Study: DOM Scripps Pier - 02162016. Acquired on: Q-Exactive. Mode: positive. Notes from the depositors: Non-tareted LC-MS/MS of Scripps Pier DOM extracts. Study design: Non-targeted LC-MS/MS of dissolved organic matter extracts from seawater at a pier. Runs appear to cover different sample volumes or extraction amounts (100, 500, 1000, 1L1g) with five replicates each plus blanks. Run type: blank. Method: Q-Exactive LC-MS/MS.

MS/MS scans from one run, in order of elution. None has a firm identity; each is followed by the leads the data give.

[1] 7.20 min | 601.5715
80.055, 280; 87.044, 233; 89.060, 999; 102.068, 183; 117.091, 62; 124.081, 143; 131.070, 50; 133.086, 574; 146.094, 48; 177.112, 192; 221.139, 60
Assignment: Low-mass fragments fit 89.060 C4H9O2+, 87.044 C4H7O2+. Often a marker: 89.060 (polyethylene glycol unit); isomers are possible. No formula scored well. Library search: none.

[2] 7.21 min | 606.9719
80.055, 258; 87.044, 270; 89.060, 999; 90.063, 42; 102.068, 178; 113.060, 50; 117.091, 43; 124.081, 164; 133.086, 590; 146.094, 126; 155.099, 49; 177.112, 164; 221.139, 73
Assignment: Low-mass fragments fit 89.060 C4H9O2+, 87.044 C4H7O2+. Often a marker: 89.060 (polyethylene glycol unit); isomers are possible. No formula scored well. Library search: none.

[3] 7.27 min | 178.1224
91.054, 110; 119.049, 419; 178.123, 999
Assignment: Ion formula C11H16NO+; adduct and structure open. Confidence 1.00.
Annotated peaks: 91.054 C7H7+ loss of C4H9NO; 119.049 C8H7O+ loss of C3H9N; 178.123 C11H16NO+ precursor

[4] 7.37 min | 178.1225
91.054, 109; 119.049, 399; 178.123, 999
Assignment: Ion formula C11H16NO+; adduct and structure open. Confidence 1.00.
Annotated peaks: 91.054 C7H7+ loss of C4H9NO; 119.049 C8H7O+ loss of C3H9N; 178.123 C11H16NO+ precursor

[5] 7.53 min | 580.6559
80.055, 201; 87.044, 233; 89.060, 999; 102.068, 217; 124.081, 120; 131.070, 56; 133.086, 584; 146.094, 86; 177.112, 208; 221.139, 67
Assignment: Low-mass fragments fit 89.060 C4H9O2+, 87.044 C4H7O2+. Often a marker: 89.060 (polyethylene glycol unit); isomers are possible. No formula scored well. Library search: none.

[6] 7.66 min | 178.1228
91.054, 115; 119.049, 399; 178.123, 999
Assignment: Ion formula C11H16NO+; adduct and structure open. Confidence 1.00.
Annotated peaks: 91.054 C7H7+ loss of C4H9NO; 119.049 C8H7O+ loss of C3H9N; 178.123 C11H16NO+ precursor

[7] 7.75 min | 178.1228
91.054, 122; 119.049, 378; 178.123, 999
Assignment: Ion formula C11H16NO+; adduct and structure open. Confidence 1.00.
Structure candidates for C11H16NO [M]+, most likely first: trimethyl(phenacyl)azanium, C[N+](C)(C)CC(=O)c1ccccc1: 0.28; (2-formylphenyl)methyl-trimethylazanium, C[N+](C)(C)Cc1ccccc1C=O: 0.18; [(E)-2-(4-hydroxyphenyl)ethenyl]-trimethylazanium, C[N+](C)(C)C=Cc1ccc(O)cc1: 0.13; trimethyl-(4-methylbenzoyl)azanium, Cc1ccc(C(=O)[N+](C)(C)C)cc1: 0.05; none of these: 0.36
Annotated peaks: 91.054 C7H7+ loss of C4H9NO; 119.049 C8H7O+ loss of C3H9N; 178.123 C11H16NO+ precursor

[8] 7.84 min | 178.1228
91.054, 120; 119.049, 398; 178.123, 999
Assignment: Ion formula C11H16NO+; adduct and structure open. Confidence 1.00.
Structure candidates for C11H16NO [M]+, most likely first: trimethyl(phenacyl)azanium, C[N+](C)(C)CC(=O)c1ccccc1: 0.28; (2-formylphenyl)methyl-trimethylazanium, C[N+](C)(C)Cc1ccccc1C=O: 0.18; [(E)-2-(4-hydroxyphenyl)ethenyl]-trimethylazanium, C[N+](C)(C)C=Cc1ccc(O)cc1: 0.13; trimethyl-(4-methylbenzoyl)azanium, Cc1ccc(C(=O)[N+](C)(C)C)cc1: 0.05; none of these: 0.36
Annotated peaks: 91.054 C7H7+ loss of C4H9NO; 119.049 C8H7O+ loss of C3H9N; 178.123 C11H16NO+ precursor

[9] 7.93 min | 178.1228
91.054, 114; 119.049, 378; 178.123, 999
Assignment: Ion formula C11H16NO+; adduct and structure open. Confidence 1.00.
Structure candidates for C11H16NO [M]+, most likely first: trimethyl(phenacyl)azanium, C[N+](C)(C)CC(=O)c1ccccc1: 0.28; (2-formylphenyl)methyl-trimethylazanium, C[N+](C)(C)Cc1ccccc1C=O: 0.18; [(E)-2-(4-hydroxyphenyl)ethenyl]-trimethylazanium, C[N+](C)(C)C=Cc1ccc(O)cc1: 0.13; trimethyl-(4-methylbenzoyl)azanium, Cc1ccc(C(=O)[N+](C)(C)C)cc1: 0.05; none of these: 0.36
Annotated peaks: 91.054 C7H7+ loss of C4H9NO; 119.049 C8H7O+ loss of C3H9N; 178.123 C11H16NO+ precursor

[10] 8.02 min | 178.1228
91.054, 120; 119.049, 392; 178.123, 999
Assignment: Ion formula C11H16NO+; adduct and structure open. Confidence 1.00.
Structure candidates for C11H16NO [M]+, most likely first: trimethyl(phenacyl)azanium, C[N+](C)(C)CC(=O)c1ccccc1: 0.28; (2-formylphenyl)methyl-trimethylazanium, C[N+](C)(C)Cc1ccccc1C=O: 0.18; [(E)-2-(4-hydroxyphenyl)ethenyl]-trimethylazanium, C[N+](C)(C)C=Cc1ccc(O)cc1: 0.13; trimethyl-(4-methylbenzoyl)azanium, Cc1ccc(C(=O)[N+](C)(C)C)cc1: 0.05; none of these: 0.36
Annotated peaks: 91.054 C7H7+ loss of C4H9NO; 119.049 C8H7O+ loss of C3H9N; 178.123 C11H16NO+ precursor

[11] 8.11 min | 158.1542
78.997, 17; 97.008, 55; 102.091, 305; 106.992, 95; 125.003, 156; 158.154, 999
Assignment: Ion C9H20NO+, likely [M+H]+ of C9H19NO; structure open.

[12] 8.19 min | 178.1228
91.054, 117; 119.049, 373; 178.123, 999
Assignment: Ion formula C11H16NO+; adduct and structure open. Confidence 1.00.
Structure candidates for C11H16NO [M]+, most likely first: trimethyl(phenacyl)azanium, C[N+](C)(C)CC(=O)c1ccccc1: 0.28; (2-formylphenyl)methyl-trimethylazanium, C[N+](C)(C)Cc1ccccc1C=O: 0.18; [(E)-2-(4-hydroxyphenyl)ethenyl]-trimethylazanium, C[N+](C)(C)C=Cc1ccc(O)cc1: 0.13; trimethyl-(4-methylbenzoyl)azanium, Cc1ccc(C(=O)[N+](C)(C)C)cc1: 0.05; none of these: 0.36
Annotated peaks: 91.054 C7H7+ loss of C4H9NO; 119.049 C8H7O+ loss of C3H9N; 178.123 C11H16NO+ precursor

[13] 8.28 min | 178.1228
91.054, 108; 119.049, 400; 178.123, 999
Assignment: Ion formula C11H16NO+; adduct and structure open. Confidence 1.00.
Annotated peaks: 91.054 C7H7+ loss of C4H9NO; 119.049 C8H7O+ loss of C3H9N; 178.123 C11H16NO+ precursor

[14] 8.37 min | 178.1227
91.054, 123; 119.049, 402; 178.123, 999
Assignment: Ion formula C11H16NO+; adduct and structure open. Confidence 1.00.
Structure candidates for C11H16NO [M]+, most likely first: trimethyl(phenacyl)azanium, C[N+](C)(C)CC(=O)c1ccccc1: 0.28; (2-formylphenyl)methyl-trimethylazanium, C[N+](C)(C)Cc1ccccc1C=O: 0.18; [(E)-2-(4-hydroxyphenyl)ethenyl]-trimethylazanium, C[N+](C)(C)C=Cc1ccc(O)cc1: 0.13; trimethyl-(4-methylbenzoyl)azanium, Cc1ccc(C(=O)[N+](C)(C)C)cc1: 0.05; none of these: 0.36
Annotated peaks: 91.054 C7H7+ loss of C4H9NO; 119.049 C8H7O+ loss of C3H9N; 178.123 C11H16NO+ precursor

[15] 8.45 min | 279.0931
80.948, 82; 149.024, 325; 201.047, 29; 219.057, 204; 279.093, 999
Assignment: Ion formula C18H16OP+; adduct and structure open.

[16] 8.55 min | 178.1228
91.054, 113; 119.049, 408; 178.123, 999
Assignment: Ion formula C11H16NO+; adduct and structure open. Confidence 1.00.
Annotated peaks: 91.054 C7H7+ loss of C4H9NO; 119.049 C8H7O+ loss of C3H9N; 178.123 C11H16NO+ precursor

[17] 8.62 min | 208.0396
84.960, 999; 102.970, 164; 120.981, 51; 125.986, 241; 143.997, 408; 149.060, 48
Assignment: Likely calcium adduct ion: CaC7H10N3O2+. Confidence 0.80.

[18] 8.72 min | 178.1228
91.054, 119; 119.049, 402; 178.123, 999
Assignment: Ion formula C11H16NO+; adduct and structure open. Confidence 1.00.
Annotated peaks: 91.054 C7H7+ loss of C4H9NO; 119.049 C8H7O+ loss of C3H9N; 178.123 C11H16NO+ precursor

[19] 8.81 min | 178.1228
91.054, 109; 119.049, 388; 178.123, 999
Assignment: Ion formula C11H16NO+; adduct and structure open. Confidence 1.00.
Annotated peaks: 91.054 C7H7+ loss of C4H9NO; 119.049 C8H7O+ loss of C3H9N; 178.123 C11H16NO+ precursor

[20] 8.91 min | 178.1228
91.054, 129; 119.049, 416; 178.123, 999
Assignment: Ion formula C11H16NO+; adduct and structure open. Confidence 1.00.
Structure candidates for C11H16NO [M]+, most likely first: trimethyl(phenacyl)azanium, C[N+](C)(C)CC(=O)c1ccccc1: 0.28; (2-formylphenyl)methyl-trimethylazanium, C[N+](C)(C)Cc1ccccc1C=O: 0.18; [(E)-2-(4-hydroxyphenyl)ethenyl]-trimethylazanium, C[N+](C)(C)C=Cc1ccc(O)cc1: 0.13; trimethyl-(4-methylbenzoyl)azanium, Cc1ccc(C(=O)[N+](C)(C)C)cc1: 0.05; none of these: 0.36
Annotated peaks: 91.054 C7H7+ loss of C4H9NO; 119.049 C8H7O+ loss of C3H9N; 178.123 C11H16NO+ precursor

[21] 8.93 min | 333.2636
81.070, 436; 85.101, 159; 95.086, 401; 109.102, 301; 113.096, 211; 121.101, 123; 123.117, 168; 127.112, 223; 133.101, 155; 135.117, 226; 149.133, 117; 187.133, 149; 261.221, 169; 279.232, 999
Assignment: Ion C18H37O5+, likely [M+H]+ of C18H36O5; structure open. Likely class: Fatty Acyls. Confidence 1.00.
Structure candidates for C18H36O5 [M+H]+, most likely first: 9,11,12-trihydroxyoctadecanoic acid, CCCCCCC(O)C(O)CC(O)CCCCCCCC(=O)O: 0.09; 10,11,12-trihydroxyoctadecanoic acid, CCCCCCC(O)C(O)C(O)CCCCCCCCC(=O)O: 0.06; 9,10,12-trihydroxyoctadecanoic acid, CCCCCCC(O)CC(O)C(O)CCCCCCCC(=O)O: 0.05; none of these: 0.80
Annotated peaks: 81.070 C6H9+; 85.101 C6H13+; 95.086 C7H11+; 109.102 C8H13+; 113.096 C7H13O+; 121.101 C9H13+; 123.117 C9H15+; 127.112 C8H15O+; 133.101 C10H13+; 135.117 C10H15+; 149.133 C11H17+; 187.133 C10H19O3+; 261.221 C18H29O+ loss of H8O4; 279.232 C18H31O2+ loss of 3 H2O

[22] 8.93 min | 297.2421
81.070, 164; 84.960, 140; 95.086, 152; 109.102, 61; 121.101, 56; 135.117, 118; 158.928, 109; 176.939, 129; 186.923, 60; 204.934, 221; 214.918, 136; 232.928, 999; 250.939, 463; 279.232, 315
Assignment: Ion formula C18H33O3+; adduct and structure open. Some main peaks are unassigned, so the spectrum may be mixed.

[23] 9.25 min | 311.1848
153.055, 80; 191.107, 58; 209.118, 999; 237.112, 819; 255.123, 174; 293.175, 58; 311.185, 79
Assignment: Ion C17H27O5+, likely [M+H]+ of C17H26O5; structure open. Confidence 0.83.
Annotated peaks: 153.055 C8H9O3+; 191.107 C12H15O2+; 209.118 C12H17O3+; 237.112 C13H17O4+ loss of C4H10O; 255.123 C13H19O5+ loss of C4H8; 293.175 C17H25O4+ loss of H2O; 311.185 C17H27O5+ precursor

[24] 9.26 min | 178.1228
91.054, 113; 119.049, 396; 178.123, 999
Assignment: Ion formula C11H16NO+; adduct and structure open. Confidence 1.00.
Annotated peaks: 91.054 C7H7+ loss of C4H9NO; 119.049 C8H7O+ loss of C3H9N; 178.123 C11H16NO+ precursor

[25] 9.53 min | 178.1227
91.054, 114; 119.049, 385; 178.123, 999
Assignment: Ion formula C11H16NO+; adduct and structure open. Confidence 1.00.
Annotated peaks: 91.054 C7H7+ loss of C4H9NO; 119.049 C8H7O+ loss of C3H9N; 178.123 C11H16NO+ precursor

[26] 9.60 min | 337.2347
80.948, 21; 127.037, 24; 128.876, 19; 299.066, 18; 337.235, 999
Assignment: Tentative composition C18H34NaO4+.

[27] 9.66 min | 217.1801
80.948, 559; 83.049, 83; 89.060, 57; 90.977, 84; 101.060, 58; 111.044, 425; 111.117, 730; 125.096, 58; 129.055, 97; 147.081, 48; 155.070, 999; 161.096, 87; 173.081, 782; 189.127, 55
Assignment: Ion C12H25O3+, likely [M+H]+ of C12H24O3; structure open. Some main peaks are unassigned, so the spectrum may be mixed.

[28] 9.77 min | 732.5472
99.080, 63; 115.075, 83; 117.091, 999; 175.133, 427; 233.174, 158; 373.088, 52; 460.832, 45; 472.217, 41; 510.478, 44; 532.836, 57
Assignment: Likely PPG (12), CC(O)COC(C)COC(C)COC(C)COC(C)COC(C)COC(C)COC(C)COC(C)COC(C)COC(C)COC(C)CO (C36H74O13, [M+NH4]+). Likely class: Organooxygen compounds. Confidence 0.87.
Structure candidates for C36H74O13 [M+NH4]+, most likely first: PPG (12), CC(O)COC(C)COC(C)COC(C)COC(C)COC(C)COC(C)COC(C)COC(C)COC(C)COC(C)COC(C)CO: 0.87; none of these: 0.13
Annotated peaks: 99.080 C6H11O+; 115.075 C6H11O2+; 117.091 C6H13O2+; 175.133 C9H19O3+; 233.174 C12H25O4+

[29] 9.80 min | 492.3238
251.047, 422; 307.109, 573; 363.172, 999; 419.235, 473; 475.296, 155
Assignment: [M+NH4]+ of C28H43O4P; best candidate, uncertain: bis(2,4-ditert-butylphenyl) hydrogen phosphate, CC(C)(C)c1ccc(OP(=O)(O)Oc2ccc(C(C)(C)C)cc2C(C)(C)C)c(C(C)(C)C)c1. Likely class: Organic phosphoric acids and derivatives. Confidence 0.63.
Structure candidates for C28H43O4P [M+NH4]+, most likely first: bis(2,4-ditert-butylphenyl) hydrogen phosphate, CC(C)(C)c1ccc(OP(=O)(O)Oc2ccc(C(C)(C)C)cc2C(C)(C)C)c(C(C)(C)C)c1: 0.63; bis(2,6-ditert-butylphenyl) hydrogen phosphate, CC(C)(C)c1cccc(C(C)(C)C)c1OP(=O)(O)Oc1c(C(C)(C)C)cccc1C(C)(C)C: 0.04; bis(3,5-ditert-butylphenyl) hydrogen phosphate, CC(C)(C)c1cc(OP(=O)(O)Oc2cc(C(C)(C)C)cc(C(C)(C)C)c2)cc(C(C)(C)C)c1: 0.03; none of these: 0.30
Annotated peaks: 251.047 C12H12O4P+; 307.109 C16H20O4P+; 363.172 C20H28O4P+; 419.235 C24H36O4P+ loss of C4H11N; 475.296 C28H44O4P+ loss of NH3
